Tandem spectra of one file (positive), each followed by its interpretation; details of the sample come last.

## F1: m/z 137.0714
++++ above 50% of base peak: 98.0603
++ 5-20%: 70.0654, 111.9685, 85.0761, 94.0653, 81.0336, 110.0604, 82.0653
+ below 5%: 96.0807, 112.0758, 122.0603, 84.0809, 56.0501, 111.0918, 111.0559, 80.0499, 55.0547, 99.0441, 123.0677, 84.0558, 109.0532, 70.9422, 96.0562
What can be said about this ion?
Best ion formula, uncertain: C7H9N2O+. Retention time: 35 s.
Peak assignments: 70.0654: C4H8N+ (loss of C3HNO); 81.0336: C5H5O+ (loss of C2H4N2); 82.0653: C5H8N+ (loss of C2HNO); 94.0653: C6H8N+ (loss of HNCO); 98.0603: C5H8NO+ (loss of C2HN); 110.0604: C6H8NO+ (loss of HCN)

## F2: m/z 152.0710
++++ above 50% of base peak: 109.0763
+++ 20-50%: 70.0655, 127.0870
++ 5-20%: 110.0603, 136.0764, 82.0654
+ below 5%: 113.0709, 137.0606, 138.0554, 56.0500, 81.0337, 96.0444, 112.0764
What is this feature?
Composition C8H10NO2+; not identified further. Much of the strong signal is not assigned to this ion. Retention time: 36 s.

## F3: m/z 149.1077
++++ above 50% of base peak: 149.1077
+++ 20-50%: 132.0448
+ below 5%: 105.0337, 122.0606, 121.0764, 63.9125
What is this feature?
Best ion formula, uncertain: C9H13N2+. Retention time: 36 s.

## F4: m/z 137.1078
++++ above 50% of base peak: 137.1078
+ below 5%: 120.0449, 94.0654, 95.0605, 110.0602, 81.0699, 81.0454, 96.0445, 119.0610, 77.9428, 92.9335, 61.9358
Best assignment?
C8H13N2+; most likely C8H12N2 as [M+H]+. No structure assigned. Retention time: 38 s.

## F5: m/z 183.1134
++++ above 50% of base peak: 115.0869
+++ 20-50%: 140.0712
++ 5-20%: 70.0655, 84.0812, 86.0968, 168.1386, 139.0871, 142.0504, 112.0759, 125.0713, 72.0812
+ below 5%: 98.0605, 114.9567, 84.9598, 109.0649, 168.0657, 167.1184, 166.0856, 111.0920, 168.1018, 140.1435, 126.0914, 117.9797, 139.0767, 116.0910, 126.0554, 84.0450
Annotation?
C9H15N2O2+; most likely C9H14N2O2 as [M+H]+. No structure assigned. Retention time: 38 s.
Peak assignments: 70.0655: C4H8N+ (loss of C5H7NO2); 72.0812: C4H10N+ (loss of C5H5NO2); 84.0812: C5H10N+ (loss of C4H5NO2); 86.0968: C5H12N+ (loss of C4H3NO2); 98.0605: C5H8NO+ (loss of C4H7NO); 112.0759: C6H10NO+ (loss of C3H5NO); 115.0869: C5H11N2O+ (loss of C4H4O); 125.0713: C6H9N2O+ (loss of C3H6O); 139.0871: C7H11N2O+ (loss of C2H4O); 140.0712: C7H10NO2+ (loss of C2H5N)

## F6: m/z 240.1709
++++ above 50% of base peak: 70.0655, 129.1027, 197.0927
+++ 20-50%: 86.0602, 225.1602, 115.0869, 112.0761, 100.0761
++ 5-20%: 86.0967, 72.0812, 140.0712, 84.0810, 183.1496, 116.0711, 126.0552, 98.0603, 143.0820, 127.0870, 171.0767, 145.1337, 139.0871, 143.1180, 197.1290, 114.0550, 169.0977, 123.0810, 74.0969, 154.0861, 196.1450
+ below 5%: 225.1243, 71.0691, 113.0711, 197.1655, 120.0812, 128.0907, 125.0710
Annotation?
Best ion formula, uncertain: C12H22N3O2+. Retention time: 39 s.
Peak assignments: 70.0655: C4H8N+ (loss of C8H14N2O2); 72.0812: C4H10N+ (loss of C8H12N2O2); 74.0969: C4H12N+ (loss of C8H10N2O2); 84.0810: C5H10N+ (loss of C7H12N2O2); 86.0602: C4H8NO+ (loss of C8H14N2O); 86.0967: C5H12N+ (loss of C7H10N2O2); 98.0603: C5H8NO+ (loss of C7H14N2O); 100.0761: C5H10NO+ (loss of C7H12N2O); 112.0761: C6H10NO+ (loss of C6H12N2O); 113.0711: C5H9N2O+ (loss of C7H13NO); 114.0550: C5H8NO2+ (loss of C7H14N2); 115.0869: C5H11N2O+ (loss of C7H11NO); 116.0711: C5H10NO2+ (loss of C7H12N2); 120.0812: C8H10N+ (loss of C4H12N2O2); 125.0710: C6H9N2O+ (loss of C6H13NO); 126.0552: C6H8NO2+ (loss of C6H14N2); 127.0870: C6H11N2O+ (loss of C6H11NO); 129.1027: C6H13N2O+ (loss of C6H9NO); 139.0871: C7H11N2O+ (loss of C5H11NO); 140.0712: C7H10NO2+ (loss of C5H12N2); 143.0820: C6H11N2O2+ (loss of C6H11N); 143.1180: C7H15N2O+ (loss of C5H7NO); 145.1337: C7H17N2O+ (loss of C5H5NO); 154.0861: C8H12NO2+ (loss of C4H10N2); 169.0977: C8H13N2O2+ (loss of C4H9N); 183.1496: C10H19N2O+ (loss of C2H3NO); 196.1450: C10H18N3O+ (loss of C2H4O); 197.1290: C10H17N2O2+ (loss of C2H5N); 197.1655: C11H21N2O+ (loss of HNCO)

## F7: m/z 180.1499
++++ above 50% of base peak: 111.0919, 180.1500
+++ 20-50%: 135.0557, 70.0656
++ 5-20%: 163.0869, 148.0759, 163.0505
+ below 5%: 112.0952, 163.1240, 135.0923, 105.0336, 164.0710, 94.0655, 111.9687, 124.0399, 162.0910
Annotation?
Best ion formula, uncertain: C10H18N3+. Retention time: 39 s.
Peak assignments: 70.0656: C4H8N+ (loss of C6H10N2); 111.0919: C6H11N2+ (loss of C4H7N); 163.1240: C10H15N2+ (loss of NH3); 180.1500: precursor

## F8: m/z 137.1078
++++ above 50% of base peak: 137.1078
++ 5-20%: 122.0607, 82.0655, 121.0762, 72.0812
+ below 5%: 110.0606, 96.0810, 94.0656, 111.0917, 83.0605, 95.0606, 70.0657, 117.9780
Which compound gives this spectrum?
Best ion formula, uncertain: C8H13N2+. Retention time: 39 s.
Peak assignments: 70.0657: C4H8N+ (loss of C4H5N); 72.0812: C4H10N+ (loss of C4H3N); 82.0655: C5H8N+ (loss of C3H5N); 83.0605: C4H7N2+ (loss of C4H6); 94.0656: C6H8N+ (loss of C2H5N); 95.0606: C5H7N2+ (loss of C3H6); 96.0810: C6H10N+ (loss of C2H3N); 111.0917: C6H11N2+ (loss of C2H2); 121.0762: C7H9N2+ (loss of CH4); 137.1078: precursor

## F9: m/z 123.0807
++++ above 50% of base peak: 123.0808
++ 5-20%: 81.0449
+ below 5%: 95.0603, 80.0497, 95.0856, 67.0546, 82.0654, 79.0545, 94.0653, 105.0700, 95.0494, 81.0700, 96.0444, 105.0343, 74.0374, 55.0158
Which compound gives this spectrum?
C8H11O+; most likely C8H10O as [M+H]+. No structure assigned. Retention time: 39 s.

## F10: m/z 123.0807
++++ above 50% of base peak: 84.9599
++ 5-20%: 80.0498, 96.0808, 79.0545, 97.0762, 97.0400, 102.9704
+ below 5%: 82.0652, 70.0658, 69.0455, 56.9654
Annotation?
Composition C8H11O+; not identified further. A better scan would help confirm this. Much of the strong signal is not assigned to this ion. Retention time: 40 s.

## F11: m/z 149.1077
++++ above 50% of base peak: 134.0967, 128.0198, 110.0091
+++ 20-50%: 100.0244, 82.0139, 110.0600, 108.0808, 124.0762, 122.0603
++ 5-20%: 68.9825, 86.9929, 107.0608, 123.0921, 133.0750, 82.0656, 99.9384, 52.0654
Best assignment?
Composition C9H13N2+; not identified further. A better scan would help confirm this. Much of the strong signal is not assigned to this ion. Retention time: 41 s.

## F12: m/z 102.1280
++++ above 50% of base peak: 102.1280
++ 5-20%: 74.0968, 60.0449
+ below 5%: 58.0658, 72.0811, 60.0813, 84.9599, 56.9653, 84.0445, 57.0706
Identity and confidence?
Best ion formula, uncertain: C6H16N+. Class: Organonitrogen compounds. Retention time: 42 s.
Structure candidates for C6H15N [M+H]+, most likely first: Dipropylamine, CCCNCCC 0.39; Triethylamine, CCN(CC)CC 0.06; none of these 0.55
Peak assignments: 57.0706: C4H9+ (loss of C2H7N); 58.0658: C3H8N+ (loss of C3H8); 60.0813: C3H10N+ (loss of C3H6); 72.0811: C4H10N+ (loss of C2H6); 74.0968: C4H12N+ (loss of C2H4); 102.1280: precursor

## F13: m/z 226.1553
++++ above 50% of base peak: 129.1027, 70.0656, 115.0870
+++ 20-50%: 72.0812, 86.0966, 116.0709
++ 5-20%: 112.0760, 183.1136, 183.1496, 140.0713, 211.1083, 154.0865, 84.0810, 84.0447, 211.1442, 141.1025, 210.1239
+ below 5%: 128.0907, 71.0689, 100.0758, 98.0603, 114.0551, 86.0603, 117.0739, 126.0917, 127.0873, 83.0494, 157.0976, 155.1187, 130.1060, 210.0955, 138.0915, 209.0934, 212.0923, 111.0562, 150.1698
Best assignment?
Best ion formula, uncertain: C11H20N3O2+. Retention time: 42 s.
Peak assignments: 70.0656: C4H8N+ (loss of C7H12N2O2); 72.0812: C4H10N+ (loss of C7H10N2O2); 84.0447: C4H6NO+ (loss of C7H14N2O); 84.0810: C5H10N+ (loss of C6H10N2O2); 86.0966: C5H12N+ (loss of C6H8N2O2); 98.0603: C5H8NO+ (loss of C6H12N2O); 100.0758: C5H10NO+ (loss of C6H10N2O); 112.0760: C6H10NO+ (loss of C5H10N2O); 114.0551: C5H8NO2+ (loss of C6H12N2); 115.0870: C5H11N2O+ (loss of C6H9NO); 116.0709: C5H10NO2+ (loss of C6H10N2); 129.1027: C6H13N2O+ (loss of C5H7NO); 140.0713: C7H10NO2+ (loss of C4H10N2); 141.1025: C7H13N2O+ (loss of C4H7NO); 154.0865: C8H12NO2+ (loss of C3H8N2); 183.1136: C9H15N2O2+ (loss of C2H5N); 183.1496: C10H19N2O+ (loss of HNCO); 210.1239: C10H16N3O2+ (loss of CH4)

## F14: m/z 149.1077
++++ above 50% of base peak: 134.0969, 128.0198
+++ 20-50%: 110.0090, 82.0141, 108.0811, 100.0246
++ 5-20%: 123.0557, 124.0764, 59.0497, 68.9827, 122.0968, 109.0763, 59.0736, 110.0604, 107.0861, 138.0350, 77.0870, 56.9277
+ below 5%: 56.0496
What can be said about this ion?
Composition C9H13N2+; not identified further. Much of the strong signal is not assigned to this ion. Retention time: 42 s.

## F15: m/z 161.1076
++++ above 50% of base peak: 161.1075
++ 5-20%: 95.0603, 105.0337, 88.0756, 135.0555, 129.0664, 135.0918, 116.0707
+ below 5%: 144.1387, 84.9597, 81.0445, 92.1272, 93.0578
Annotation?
Composition C10H13N2+; not identified further. A better scan would help confirm this. Retention time: 42 s.

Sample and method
Organism: Homo sapiens
Instrument: Q Exactive
Treatment: peroxymonosulfate bleaching
Method: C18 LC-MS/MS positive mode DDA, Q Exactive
Material: tooth crown (enamel and dentin)
Title: phase 3 300 human teeth samples
